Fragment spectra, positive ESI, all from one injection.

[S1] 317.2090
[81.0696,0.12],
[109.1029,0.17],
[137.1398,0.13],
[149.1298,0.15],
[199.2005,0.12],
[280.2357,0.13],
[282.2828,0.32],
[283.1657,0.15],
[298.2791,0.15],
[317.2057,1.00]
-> Fragments with one fitting formula: 81.0696 C6H9+. It comes off at 333 s.

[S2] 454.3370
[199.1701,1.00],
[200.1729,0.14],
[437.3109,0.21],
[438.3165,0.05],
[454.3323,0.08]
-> Losses from the precursor: NH3 to 437.3109. Candidate ion formulas, none certain: C22H48NO8+, score 0.76; C26H48NO3S+, score 0.19. The first would be C22H44O8 as [M+NH4]+. If C22H48NO8+: assigned ions: 437.3109 C22H45O8+, 199.1701 C12H23O2+. It comes off at 338 s.

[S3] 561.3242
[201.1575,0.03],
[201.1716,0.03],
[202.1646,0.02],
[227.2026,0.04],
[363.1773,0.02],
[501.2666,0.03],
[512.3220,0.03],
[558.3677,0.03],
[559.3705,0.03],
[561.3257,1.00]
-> Best ion formula, uncertain: C26H50NaO11+. This scan alone may not settle the call. It comes off at 342 s.

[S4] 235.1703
[109.0118,0.01],
[120.0998,0.01],
[121.1018,0.01] <C9H13+>,
[124.1170,0.01],
[177.1651,0.01] <C13H21+ (loss of C2H2O2)>,
[179.1072,0.11] <C11H15O2+ (loss of C4H8)>,
[180.1095,0.01],
[211.9256,0.01],
[219.9556,0.01],
[235.1691,1.00] <precursor>
-> Likely formula C15H22O2 ([M+H]+, ion C15H23O2+). Confidence 0.79. It comes off at 354 s.

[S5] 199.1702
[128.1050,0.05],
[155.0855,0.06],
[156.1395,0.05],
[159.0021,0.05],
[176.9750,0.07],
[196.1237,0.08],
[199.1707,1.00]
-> Ion formula C12H23O2+; adduct and structure open. This scan alone may not settle the call. It comes off at 335 s.

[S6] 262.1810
[173.0822,0.03],
[199.1693,0.03],
[214.1239,0.06] <C14H16NO+ (loss of C2H8O)>,
[229.1465,0.34] <C15H19NO+•>,
[230.1484,0.07],
[244.1701,0.66] <C16H22NO+ (loss of H2O)>,
[245.1720,0.15],
[262.1801,1.00] <precursor>
-> Best ion formula, uncertain: C16H24NO2+. This scan alone may not settle the call. Confidence 0.84. It comes off at 336 s.

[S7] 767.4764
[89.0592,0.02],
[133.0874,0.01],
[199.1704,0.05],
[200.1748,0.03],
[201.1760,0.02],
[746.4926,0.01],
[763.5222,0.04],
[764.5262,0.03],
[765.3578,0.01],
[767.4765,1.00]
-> [M+Na]+ of C36H72O15; best candidate, uncertain: CCCCCCCCCC(=O)OCCOCCOCCOCCOCCOCCOCCOCCOCCOCCOCCOCCOCCO. It comes off at 338 s.

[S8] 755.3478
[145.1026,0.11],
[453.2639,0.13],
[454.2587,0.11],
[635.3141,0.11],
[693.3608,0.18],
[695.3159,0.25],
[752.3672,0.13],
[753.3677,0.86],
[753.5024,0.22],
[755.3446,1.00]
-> Best ion formula, uncertain: C35H56NaO16+. This ion alone may not settle the call. It comes off at 346 s.

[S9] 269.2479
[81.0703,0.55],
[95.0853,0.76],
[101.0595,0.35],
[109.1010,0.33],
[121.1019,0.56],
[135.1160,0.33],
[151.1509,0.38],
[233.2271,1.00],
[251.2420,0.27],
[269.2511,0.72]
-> Losses from the precursor: 2 H2O to 233.2271. Candidate ion formulas, none certain: C17H33O2+, score 0.72. The first would be C17H32O2 as [M+H]+. If C17H33O2+: assigned ions: 233.2271 C17H29+, 121.1019 C9H13+, 109.1010 C8H13+, 101.0595 C5H9O2+, 95.0853 C7H11+, 81.0703 C6H9+. It comes off at 351 s.

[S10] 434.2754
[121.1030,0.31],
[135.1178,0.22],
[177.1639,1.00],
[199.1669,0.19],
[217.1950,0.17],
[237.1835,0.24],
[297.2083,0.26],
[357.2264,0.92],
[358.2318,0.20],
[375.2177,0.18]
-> Ion formula C21H40NO8+; adduct and structure open. This scan alone may not settle the call. It comes off at 344 s.

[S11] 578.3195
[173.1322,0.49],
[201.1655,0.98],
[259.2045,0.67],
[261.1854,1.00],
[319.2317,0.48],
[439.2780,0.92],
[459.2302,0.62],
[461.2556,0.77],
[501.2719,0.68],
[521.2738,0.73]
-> Best ion formula, uncertain: C27H48NO12+. This scan alone may not settle the call. It comes off at 331 s.

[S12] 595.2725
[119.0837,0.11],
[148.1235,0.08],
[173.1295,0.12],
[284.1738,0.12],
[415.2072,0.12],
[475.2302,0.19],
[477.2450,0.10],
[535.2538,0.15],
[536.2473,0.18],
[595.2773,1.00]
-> Best ion formula, uncertain: C28H44NaO12+. This scan alone may not settle the call. It comes off at 332 s.

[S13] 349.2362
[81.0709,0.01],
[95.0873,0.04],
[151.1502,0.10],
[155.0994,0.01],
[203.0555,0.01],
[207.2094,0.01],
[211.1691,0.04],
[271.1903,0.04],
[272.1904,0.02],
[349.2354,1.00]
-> Losses from the precursor: C6H6 to 271.1903. Fragments with one fitting formula: 81.0709 C6H9+. It comes off at 350 s.

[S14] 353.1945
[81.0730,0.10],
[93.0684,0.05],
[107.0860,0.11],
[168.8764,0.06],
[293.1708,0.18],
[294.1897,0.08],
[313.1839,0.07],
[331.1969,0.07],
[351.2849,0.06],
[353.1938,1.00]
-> Ion formula C17H30NaO6+; adduct and structure open. This scan alone may not settle the call. It comes off at 334 s.

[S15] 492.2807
[95.0856,0.12] <C7H11+>,
[119.0860,0.32] <C9H11+>,
[133.1023,0.18] <C10H13+>,
[147.1159,0.09],
[175.1490,1.00] <C13H19+>,
[184.0753,0.12],
[193.1622,0.09],
[355.2066,0.10],
[415.2339,0.58] <C21H35O8+ (loss of C2H7NO2)>,
[416.2325,0.11]
-> Likely formula C23H38O10 ([M+NH4]+, ion C23H42NO10+). Class: Carboxylic acids and derivatives. Confidence 0.82. It comes off at 329 s.
Ranked candidates for C23H38O10 [M+NH4]+: (4,6,7,9-tetraacetyloxy-5-propyldecan-2-yl) acetate, CCCC(C(CC(C)OC(C)=O)OC(C)=O)C(OC(C)=O)C(CC(C)OC(C)=O)OC(C)=O (0.09); CCCC(CC(CC(CC(CC(C)OC(C)=O)OC(C)=O)OC(C)=O)OC(C)=O)OC(C)=O (in silico) (0.05); other (0.86)

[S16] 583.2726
[133.0868,0.05] <C6H13O3+>,
[145.1021,0.05] <C11H13+>,
[199.1699,1.00] <C12H23O2+>,
[200.1735,0.08],
[201.1649,0.08] <C15H21+>,
[463.2289,0.06],
[523.2501,0.11],
[569.3877,0.12],
[581.2937,0.07],
[583.2740,0.34] <precursor>
-> Best ion formula, uncertain: C27H44NaO12+. This scan alone may not settle the call. Confidence 0.86. It comes off at 337 s.

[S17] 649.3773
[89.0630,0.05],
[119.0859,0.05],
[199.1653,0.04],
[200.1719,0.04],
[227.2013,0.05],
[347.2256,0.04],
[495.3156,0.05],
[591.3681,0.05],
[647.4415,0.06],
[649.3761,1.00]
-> Best ion formula, uncertain: C30H58NaO13+. This scan alone may not settle the call. It comes off at 342 s.

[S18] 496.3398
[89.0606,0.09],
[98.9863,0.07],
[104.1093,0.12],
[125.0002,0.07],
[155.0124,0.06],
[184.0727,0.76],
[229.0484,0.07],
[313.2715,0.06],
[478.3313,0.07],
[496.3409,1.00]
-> Ion formula C24H51NO7P+; adduct and structure open. It comes off at 352 s.

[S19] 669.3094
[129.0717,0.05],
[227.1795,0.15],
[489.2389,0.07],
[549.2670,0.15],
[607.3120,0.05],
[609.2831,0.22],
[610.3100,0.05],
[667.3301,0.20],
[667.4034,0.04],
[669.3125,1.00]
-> Best ion formula, uncertain: C31H50NaO14+. This scan alone may not settle the call. It comes off at 349 s.

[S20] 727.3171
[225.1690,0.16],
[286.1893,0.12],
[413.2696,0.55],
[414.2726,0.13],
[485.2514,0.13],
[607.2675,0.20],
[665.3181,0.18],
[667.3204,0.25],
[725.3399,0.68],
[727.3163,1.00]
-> Best ion formula, uncertain: C33H52NaO16+. This scan alone may not settle the call. It comes off at 329 s.

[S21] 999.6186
[173.1346,0.30],
[191.1447,0.36] <C13H19O+>,
[203.1823,0.42],
[419.2889,0.31],
[437.3055,1.00] <C29H41O3+>,
[453.2967,0.34] <C24H41N2O6+>,
[455.3149,0.49] <C24H43N2O6+>,
[481.3029,0.30] <C23H45O10+>,
[997.4273,0.43],
[999.6147,0.33] <precursor>
-> Best ion formula, uncertain: C55H87N2O14+. Confidence 0.62. It comes off at 345 s.
Ranked candidates for C55H86N2O14 [M+H]+: COC1CC2CCC(C)C(O)(O2)C(=O)C(=O)N2CCCCC2C(=O)OC(C(C)CC2CCC(O)C(OC)C2)CC(=O)C(C)C=C(C)C(OC(=O)CN(C)C)C(OC)C(=O)C(C)CC(C)C=CC=CC=C1C (0.38); COC1CC2CCC(C)C(O)(O2)C(=O)C(=O)N2CCCCC2C(=O)OC(C(C)CC2CCC(OCCNC(C)=O)C(OC)C2)CC(=O)C(C)C=C(C)C(O)C(OC)C(=O)C(C)CC(C)C=CC=CC=C1C (0.05); COC1CC2CCC(C)C(O)(O2)C(=O)C(=O)N2CCCCC2C(=O)OC(C(C)CC2CCC(OC(=O)CN(C)C)C(OC)C2)CC(=O)C(C)C=C(C)C(O)C(OC)C(=O)C(C)CC(C)C=CC=CC=C1C (0.04); other (0.53)

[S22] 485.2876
[109.1041,0.06],
[155.0119,0.15] <C3H8O5P+>,
[173.1303,0.06],
[208.1002,0.06],
[313.2754,1.00] <C19H37O3+>,
[313.7020,0.09],
[314.2758,0.26],
[419.1819,0.07],
[468.3461,0.10],
[483.2674,0.14]
-> Probably LPG 16:0, C22H45O9P, as [M+H]+. Confidence 0.75. It comes off at 332 s.

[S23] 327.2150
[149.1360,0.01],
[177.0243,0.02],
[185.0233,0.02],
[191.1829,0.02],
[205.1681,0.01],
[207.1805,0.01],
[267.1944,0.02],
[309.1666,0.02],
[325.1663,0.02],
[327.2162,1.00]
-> Ion formula C16H32NaO5+; adduct and structure open. This ion alone may not settle the call. It comes off at 335 s.

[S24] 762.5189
[87.0445,0.04] <C4H7O2+>,
[89.0603,0.08] <C4H9O2+ (piece *CCOCCO)>,
[133.0881,0.07],
[199.1707,1.00] <C12H23O2+ (piece *CCOC(=O)CCCCCCCCC)>,
[200.1747,0.16],
[745.4841,0.06],
[746.4957,0.04] <C35H72NO15+ (loss of CH4)>,
[762.5243,0.51] <precursor>
-> [M+NH4]+ of C36H72O15, probably CCCCCCCCCC(=O)OCCOCCOCCOCCOCCOCCOCCOCCOCCOCCOCCOCCOCCO. Class: Fatty Acyls. Confidence 0.72. It comes off at 338 s.
Ranked candidates for C36H72O15 [M+NH4]+: CCCCCCCCCC(=O)OCCOCCOCCOCCOCCOCCOCCOCCOCCOCCOCCOCCOCCO (0.72); other (0.28)

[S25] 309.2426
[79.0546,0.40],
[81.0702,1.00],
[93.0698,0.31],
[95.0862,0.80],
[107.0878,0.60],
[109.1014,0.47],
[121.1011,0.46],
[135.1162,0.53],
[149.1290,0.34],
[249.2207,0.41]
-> Fragments with one fitting formula: 121.1011 C9H13+, 109.1014 C8H13+, 95.0862 C7H11+, 93.0698 C7H9+, 81.0702 C6H9+, 79.0546 C6H7+. It comes off at 349 s.

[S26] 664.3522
[145.1047,0.21],
[157.1013,0.14] <C12H13+>,
[171.1150,0.13],
[227.1807,1.00] <C17H23+>,
[287.1970,0.18],
[347.2206,0.23],
[549.2733,0.19] <C29H41O10+>,
[587.3060,0.57] <C29H47O12+ (loss of C2H7NO2)>,
[609.2896,0.24],
[664.3513,0.26] <precursor>
-> Best ion formula, uncertain: C31H54NO14+. This ion alone may not settle the call. Confidence 0.72. It comes off at 348 s.

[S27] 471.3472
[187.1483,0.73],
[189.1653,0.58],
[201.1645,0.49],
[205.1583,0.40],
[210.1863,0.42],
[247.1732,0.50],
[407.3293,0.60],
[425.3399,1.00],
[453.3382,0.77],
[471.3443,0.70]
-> Losses from the precursor: H2O to 453.3382. It comes off at 352 s.

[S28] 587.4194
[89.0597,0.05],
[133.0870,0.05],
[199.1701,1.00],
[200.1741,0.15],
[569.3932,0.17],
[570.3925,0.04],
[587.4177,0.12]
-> Fragments with one fitting formula: 89.0597 C4H9O2+. Candidate ion formulas, none certain: C33H55N4O5+, score 0.17. It comes off at 339 s.

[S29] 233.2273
[81.0694,0.04] <C6H9+>,
[93.0711,0.15] <C7H9+>,
[95.0865,0.11] <C7H11+>,
[107.0864,0.04] <C8H11+>,
[110.1040,0.07],
[121.1021,0.33] <C9H13+>,
[135.1185,0.13],
[137.1318,0.09],
[151.1493,0.06] <C11H19+ (loss of C6H10)>,
[233.2275,1.00] <precursor>
-> Ion formula C17H29+; adduct and structure open. This scan alone may not settle the call. Confidence 0.98. It comes off at 351 s.
Ranked candidates for C17H30O [M+H-H2O]+: heptadeca-7,9,12-trien-6-ol, CCCCC=CCC=CC=CC(O)CCCCC (0.23); C=CCCCCCC(O)C=CC=CCCCCC (in silico) (0.03); other (0.74)

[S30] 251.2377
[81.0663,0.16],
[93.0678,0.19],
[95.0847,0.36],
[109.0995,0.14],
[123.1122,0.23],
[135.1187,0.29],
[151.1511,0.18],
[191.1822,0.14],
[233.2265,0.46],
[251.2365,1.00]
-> Ion formula C17H31O+; adduct and structure open. It comes off at 351 s.

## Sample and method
Species: Homo sapiens
Acquired on: maXis impact HD
Sample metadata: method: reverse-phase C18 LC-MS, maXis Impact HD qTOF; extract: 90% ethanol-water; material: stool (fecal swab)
Dataset: American Gut Phase 1 - Metabolomics
